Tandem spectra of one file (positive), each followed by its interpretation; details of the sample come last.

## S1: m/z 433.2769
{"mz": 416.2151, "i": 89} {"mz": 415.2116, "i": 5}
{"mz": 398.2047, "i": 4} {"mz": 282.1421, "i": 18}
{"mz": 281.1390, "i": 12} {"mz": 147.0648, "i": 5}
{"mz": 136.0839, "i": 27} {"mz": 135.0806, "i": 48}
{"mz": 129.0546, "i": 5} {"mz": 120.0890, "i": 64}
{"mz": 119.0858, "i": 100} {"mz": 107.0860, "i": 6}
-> Low-mass fragments fit 135.0806 C9H11O+, 119.0858 C9H11+, 107.0860 C8H11+. No formula scored well. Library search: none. Elutes at 0.6 min.

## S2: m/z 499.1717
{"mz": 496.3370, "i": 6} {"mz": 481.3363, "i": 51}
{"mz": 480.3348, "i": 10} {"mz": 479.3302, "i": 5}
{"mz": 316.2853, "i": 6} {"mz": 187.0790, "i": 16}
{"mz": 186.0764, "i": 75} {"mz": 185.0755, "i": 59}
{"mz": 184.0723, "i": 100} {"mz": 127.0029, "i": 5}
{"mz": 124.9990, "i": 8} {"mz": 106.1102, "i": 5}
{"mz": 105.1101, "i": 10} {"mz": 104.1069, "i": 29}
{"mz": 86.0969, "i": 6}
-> Low-mass fragments fit 104.1069 C5H14NO+, 86.0969 C5H12N+. Formula candidates: C25H27N2O9+ 0.10. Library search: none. Elutes at 1.6 min.

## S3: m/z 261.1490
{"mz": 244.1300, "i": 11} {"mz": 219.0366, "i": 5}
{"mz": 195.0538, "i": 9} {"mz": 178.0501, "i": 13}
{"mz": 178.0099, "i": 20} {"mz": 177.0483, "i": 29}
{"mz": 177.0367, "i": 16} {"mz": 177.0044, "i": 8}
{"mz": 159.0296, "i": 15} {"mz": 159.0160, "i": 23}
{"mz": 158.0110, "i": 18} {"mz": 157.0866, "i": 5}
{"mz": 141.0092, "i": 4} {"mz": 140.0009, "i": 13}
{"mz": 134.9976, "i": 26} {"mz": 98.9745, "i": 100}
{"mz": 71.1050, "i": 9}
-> Best ion formula, uncertain: C16H21O3+. This ion alone may not settle the call. Much of the strong signal is not assigned to this ion. Elutes at 3.7 min.

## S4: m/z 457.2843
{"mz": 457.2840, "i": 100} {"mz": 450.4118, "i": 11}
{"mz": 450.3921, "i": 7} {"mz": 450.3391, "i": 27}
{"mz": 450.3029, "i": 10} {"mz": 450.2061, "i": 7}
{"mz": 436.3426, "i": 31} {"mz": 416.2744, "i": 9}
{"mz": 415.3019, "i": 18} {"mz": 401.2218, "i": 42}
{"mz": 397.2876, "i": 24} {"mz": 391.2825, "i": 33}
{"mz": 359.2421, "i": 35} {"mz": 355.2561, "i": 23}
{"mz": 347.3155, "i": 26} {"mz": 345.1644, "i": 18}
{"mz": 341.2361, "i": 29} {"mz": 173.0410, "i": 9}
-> Precursor loses C4H8 to 401.2218. No formula scored well. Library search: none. Elutes at 3.7 min.

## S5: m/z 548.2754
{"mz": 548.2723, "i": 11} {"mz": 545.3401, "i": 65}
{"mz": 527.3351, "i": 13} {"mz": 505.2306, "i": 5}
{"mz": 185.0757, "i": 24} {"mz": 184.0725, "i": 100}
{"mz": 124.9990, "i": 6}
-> Composition C27H44NNaO7P+; not identified further. This ion alone may not settle the call. Elutes at 1.2 min.

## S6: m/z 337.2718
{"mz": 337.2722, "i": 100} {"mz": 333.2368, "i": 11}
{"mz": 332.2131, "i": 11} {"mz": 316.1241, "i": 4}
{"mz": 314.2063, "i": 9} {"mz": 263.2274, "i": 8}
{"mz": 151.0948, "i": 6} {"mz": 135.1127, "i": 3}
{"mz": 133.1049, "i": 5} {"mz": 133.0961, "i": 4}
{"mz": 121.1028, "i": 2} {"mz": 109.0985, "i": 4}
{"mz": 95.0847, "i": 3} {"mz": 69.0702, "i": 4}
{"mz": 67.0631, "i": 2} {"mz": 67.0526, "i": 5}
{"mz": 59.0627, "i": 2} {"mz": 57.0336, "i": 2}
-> Best ion formula, uncertain: C21H37O3+. A better scan would help confirm this. Elutes at 2.3 min.

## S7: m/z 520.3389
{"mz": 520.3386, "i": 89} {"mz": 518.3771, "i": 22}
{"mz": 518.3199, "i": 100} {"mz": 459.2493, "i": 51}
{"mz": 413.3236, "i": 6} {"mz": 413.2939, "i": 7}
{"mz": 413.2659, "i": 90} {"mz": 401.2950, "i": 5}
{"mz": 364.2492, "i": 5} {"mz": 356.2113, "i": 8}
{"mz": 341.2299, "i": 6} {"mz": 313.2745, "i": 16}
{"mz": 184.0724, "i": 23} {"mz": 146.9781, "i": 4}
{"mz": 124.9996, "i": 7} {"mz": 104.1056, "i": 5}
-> Best ion formula, uncertain: C26H51NO7P+. Elutes at 3.2 min.

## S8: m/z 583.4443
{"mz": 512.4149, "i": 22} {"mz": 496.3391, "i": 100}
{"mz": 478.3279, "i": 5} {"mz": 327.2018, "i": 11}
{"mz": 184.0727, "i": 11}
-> Formula candidates: C29H64N2O7P+ 0.16. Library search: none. Elutes at 1.7 min.

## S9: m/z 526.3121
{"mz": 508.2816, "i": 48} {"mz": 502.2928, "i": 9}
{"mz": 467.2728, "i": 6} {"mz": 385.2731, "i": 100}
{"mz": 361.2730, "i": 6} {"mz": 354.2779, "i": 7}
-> Formula candidates: C24H49NO9P+ 0.16. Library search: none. Elutes at 1.4 min.

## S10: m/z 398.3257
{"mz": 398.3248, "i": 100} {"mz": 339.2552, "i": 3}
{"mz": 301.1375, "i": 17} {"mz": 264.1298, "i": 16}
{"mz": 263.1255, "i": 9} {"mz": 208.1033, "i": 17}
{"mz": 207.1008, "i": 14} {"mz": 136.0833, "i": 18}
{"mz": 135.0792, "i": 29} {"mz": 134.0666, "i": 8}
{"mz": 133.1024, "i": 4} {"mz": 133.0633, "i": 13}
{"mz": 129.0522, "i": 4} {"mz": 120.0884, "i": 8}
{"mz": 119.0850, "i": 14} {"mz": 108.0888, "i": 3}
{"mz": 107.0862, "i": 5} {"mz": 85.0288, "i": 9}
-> Best ion formula, uncertain: C23H44NO4+. Elutes at 1.2 min.

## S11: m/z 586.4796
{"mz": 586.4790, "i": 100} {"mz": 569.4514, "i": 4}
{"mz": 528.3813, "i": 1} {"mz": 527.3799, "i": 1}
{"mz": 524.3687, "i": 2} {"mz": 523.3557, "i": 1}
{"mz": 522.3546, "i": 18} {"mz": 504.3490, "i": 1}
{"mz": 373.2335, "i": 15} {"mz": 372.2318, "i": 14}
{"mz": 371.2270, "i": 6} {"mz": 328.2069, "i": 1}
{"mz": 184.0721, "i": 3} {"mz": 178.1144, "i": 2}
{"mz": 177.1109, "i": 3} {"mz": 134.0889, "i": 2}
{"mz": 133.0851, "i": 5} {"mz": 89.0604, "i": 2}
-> Precursor loses NH3 to 569.4514. Low-mass fragments fit 89.0604 C4H9O2+. No formula scored well. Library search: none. Elutes at 2.4 min.

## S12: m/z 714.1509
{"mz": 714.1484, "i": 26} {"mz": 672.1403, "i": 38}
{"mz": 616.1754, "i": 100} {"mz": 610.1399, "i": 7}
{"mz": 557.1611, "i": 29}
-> Precursor loses C2H2O to 672.1403, H3PO4 to 616.1754. No formula scored well. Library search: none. Elutes at 1.1 min.

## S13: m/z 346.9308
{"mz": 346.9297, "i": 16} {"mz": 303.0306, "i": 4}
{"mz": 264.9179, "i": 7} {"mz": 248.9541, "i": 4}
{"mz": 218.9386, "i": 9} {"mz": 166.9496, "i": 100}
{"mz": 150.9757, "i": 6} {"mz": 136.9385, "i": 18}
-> Reads as inorganic or metal-containing ion. (p = 0.80). Elutes at 0.4 min.

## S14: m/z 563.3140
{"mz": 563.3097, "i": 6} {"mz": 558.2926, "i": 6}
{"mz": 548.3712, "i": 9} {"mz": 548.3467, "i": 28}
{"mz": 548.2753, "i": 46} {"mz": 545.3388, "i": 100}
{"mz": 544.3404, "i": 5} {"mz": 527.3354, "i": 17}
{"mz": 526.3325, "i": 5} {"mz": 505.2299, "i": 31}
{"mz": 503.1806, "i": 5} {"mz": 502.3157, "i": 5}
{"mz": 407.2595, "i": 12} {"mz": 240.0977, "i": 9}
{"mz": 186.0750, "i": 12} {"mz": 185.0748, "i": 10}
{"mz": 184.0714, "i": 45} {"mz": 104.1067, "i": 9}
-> Precursor loses HCl to 527.3354. Low-mass fragments fit 104.1067 C5H14NO+. No formula scored well. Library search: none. Elutes at 1.2 min.

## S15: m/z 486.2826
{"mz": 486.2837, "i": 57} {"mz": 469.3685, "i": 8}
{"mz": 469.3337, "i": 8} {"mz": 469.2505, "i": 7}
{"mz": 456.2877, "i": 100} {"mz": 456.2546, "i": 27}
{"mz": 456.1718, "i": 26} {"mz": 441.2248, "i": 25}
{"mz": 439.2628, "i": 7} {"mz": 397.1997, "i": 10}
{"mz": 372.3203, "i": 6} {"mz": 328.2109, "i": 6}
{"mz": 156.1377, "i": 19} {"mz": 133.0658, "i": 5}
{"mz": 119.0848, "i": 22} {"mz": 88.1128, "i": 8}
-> Precursor loses C2H7N to 441.2248. Low-mass fragments fit 119.0848 C9H11+, 88.1128 C5H14N+. No formula scored well. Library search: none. Elutes at 1.1 min.

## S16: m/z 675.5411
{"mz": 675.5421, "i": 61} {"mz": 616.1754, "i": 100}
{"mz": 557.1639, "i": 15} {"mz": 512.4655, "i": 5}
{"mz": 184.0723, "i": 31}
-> Composition C37H76N2O6P+; not identified further. Much of the strong signal is not assigned to this ion. Elutes at 5.3 min.

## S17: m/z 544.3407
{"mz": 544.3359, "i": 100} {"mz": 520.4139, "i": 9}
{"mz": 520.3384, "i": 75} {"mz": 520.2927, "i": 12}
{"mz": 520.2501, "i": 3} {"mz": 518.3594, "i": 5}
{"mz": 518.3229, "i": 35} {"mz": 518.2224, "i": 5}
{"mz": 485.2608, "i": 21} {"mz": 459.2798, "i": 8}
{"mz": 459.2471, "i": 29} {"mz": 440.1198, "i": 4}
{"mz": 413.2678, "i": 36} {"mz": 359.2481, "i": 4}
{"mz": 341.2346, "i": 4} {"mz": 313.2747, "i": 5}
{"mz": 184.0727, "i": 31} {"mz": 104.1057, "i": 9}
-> Ion C28H51NO7P+, likely [M+H]+ of C28H50NO7P; structure open. Class: Glycerophospholipids. (p = 0.73). Elutes at 3.2 min.
Fragment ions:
104.1057 C5H14NO+
184.0727 C5H15NO4P+
313.2747 C19H37O3+
459.2471 C23H40O7P+ (C5H11N lost)
518.3229 C26H49NO7P+ (C2H2 lost)
544.3359 C28H51NO7P+ precursor

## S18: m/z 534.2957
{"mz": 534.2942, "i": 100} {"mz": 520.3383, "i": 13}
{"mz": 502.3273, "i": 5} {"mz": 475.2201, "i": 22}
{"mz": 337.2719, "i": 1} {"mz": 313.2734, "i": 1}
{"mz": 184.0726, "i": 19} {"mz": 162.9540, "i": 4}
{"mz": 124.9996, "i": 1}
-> Likely the lipid LPC 16:0 (C24H50NO7P, [M+K]+). (p = 0.81). Elutes at 1.5 min.
Fragment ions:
313.2734 C19H37O3+
337.2719 C21H37O3+
475.2201 C21H41KO7P+ (C3H9N lost)
534.2942 C24H50KNO7P+ precursor

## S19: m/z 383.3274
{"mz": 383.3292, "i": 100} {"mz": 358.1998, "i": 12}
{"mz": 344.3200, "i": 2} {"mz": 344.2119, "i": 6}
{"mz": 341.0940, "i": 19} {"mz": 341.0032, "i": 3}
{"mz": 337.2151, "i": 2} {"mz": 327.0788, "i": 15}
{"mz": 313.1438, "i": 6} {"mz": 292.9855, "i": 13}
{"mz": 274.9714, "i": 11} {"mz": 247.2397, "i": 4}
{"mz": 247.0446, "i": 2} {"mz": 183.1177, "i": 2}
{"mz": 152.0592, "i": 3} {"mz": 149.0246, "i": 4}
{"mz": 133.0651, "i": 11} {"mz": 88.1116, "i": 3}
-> Low-mass fragments fit 88.1116 C5H14N+. No formula scored well. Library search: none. Elutes at 1.1 min.

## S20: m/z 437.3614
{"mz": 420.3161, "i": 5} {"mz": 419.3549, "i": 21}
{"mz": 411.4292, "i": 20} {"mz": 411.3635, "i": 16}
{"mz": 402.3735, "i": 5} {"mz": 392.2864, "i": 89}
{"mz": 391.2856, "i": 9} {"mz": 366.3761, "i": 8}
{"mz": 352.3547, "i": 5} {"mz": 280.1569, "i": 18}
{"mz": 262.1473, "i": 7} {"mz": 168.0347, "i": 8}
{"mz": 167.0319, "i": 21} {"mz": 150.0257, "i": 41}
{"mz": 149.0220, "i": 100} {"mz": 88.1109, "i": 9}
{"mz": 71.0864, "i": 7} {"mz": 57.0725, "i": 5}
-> Low-mass fragments fit 88.1109 C5H14N+, 71.0864 C5H11+. No formula scored well. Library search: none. Elutes at 5.5 min.

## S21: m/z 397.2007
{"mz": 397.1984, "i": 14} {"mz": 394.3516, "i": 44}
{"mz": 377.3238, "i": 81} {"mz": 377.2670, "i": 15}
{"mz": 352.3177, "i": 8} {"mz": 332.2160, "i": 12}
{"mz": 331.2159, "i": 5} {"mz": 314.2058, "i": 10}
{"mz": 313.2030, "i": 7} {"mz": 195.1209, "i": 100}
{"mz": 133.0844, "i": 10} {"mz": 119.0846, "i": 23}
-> Best ion formula, uncertain: C24H29O5+. The call may need more than this one scan. Elutes at 2.2 min.

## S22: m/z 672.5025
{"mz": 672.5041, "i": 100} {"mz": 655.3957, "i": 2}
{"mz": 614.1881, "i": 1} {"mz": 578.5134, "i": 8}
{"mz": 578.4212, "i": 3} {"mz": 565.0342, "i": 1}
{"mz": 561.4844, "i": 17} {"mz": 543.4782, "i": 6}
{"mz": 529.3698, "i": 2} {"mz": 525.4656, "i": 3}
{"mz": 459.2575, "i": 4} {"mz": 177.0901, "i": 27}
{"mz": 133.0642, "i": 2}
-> Formula candidates: C37H70NO9+ 0.68. The first would be C37H69NO9 as [M+H]+. Assuming C37H70NO9+: peaks explained: 578.4212 C30H60NO9+, 561.4844 C36H65O4+, 543.4782 C36H63O3+, 529.3698 C29H53O8+, 525.4656 C36H61O2+, 459.2575 C23H39O9+, 177.0901 C11H13O2+, 133.0642 C9H9O+. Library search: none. Elutes at 4.2 min.

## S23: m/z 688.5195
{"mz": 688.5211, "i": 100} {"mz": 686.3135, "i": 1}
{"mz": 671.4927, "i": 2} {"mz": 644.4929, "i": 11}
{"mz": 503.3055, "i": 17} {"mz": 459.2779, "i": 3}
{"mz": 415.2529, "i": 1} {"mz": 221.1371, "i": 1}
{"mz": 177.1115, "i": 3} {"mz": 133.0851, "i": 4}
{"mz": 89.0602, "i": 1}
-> Ion C34H74NO12+, likely [M+NH4]+ of C34H70O12; structure open. Class: Organooxygen compounds. A better scan would help confirm this. (p = 0.74). Elutes at 1.5 min.
Fragment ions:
89.0602 C4H9O2+
133.0851 C6H13O3+
177.1115 C8H17O4+
221.1371 C10H21O5+
415.2529 C18H39O10+
459.2779 C20H43O11+
503.3055 C22H47O12+
671.4927 C34H71O12+ (NH3 lost)
688.5211 C34H74NO12+ precursor
Possible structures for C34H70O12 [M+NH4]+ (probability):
13% CCCCCCCCCCCCOCCOCCOCCOCCOCCOCCOCCOCCOCCOCCOCCO
4% CCCCCCCCCCC(C)OCCOCCOCCOCCOCCOCCOCCOCCOCCOCCOCCO (in silico)
83% something else

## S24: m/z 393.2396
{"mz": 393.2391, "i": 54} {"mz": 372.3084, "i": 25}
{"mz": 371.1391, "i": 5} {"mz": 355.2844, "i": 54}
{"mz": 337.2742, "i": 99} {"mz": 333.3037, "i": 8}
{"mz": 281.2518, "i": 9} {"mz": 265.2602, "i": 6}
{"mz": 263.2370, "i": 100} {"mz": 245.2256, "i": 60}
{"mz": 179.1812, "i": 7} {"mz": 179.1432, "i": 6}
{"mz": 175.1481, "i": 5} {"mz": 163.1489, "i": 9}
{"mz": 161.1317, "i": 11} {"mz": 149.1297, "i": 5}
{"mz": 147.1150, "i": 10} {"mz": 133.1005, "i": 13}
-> Likely the lipid MG 18:2 (C21H38O4, [M+K]+). This ion alone may not settle the call. (p = 0.84). Elutes at 2.3 min.
Fragment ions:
133.1005 C10H13+
161.1317 C12H17+
175.1481 C13H19+
179.1432 C12H19O+
245.2256 C18H29+
263.2370 C18H31O+
337.2742 C21H37O3+ (HKO lost)
393.2391 C21H38KO4+ precursor

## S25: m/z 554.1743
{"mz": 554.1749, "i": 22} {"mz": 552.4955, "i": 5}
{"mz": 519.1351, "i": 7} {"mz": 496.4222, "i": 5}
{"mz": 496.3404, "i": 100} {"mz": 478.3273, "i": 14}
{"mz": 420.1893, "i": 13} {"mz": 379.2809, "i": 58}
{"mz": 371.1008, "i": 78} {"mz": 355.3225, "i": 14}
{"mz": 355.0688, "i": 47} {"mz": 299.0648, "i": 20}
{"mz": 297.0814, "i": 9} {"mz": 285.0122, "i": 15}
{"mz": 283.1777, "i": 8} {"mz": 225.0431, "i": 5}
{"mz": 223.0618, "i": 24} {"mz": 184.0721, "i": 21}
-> Best ion formula, uncertain: C26H30FN3NaO6S+. (p = 0.73). Elutes at 3.0 min.

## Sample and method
Organism: Mus musculus
Treatment: maternal control diet, no BPA
Time: 10 months
Material: plasma
Dataset: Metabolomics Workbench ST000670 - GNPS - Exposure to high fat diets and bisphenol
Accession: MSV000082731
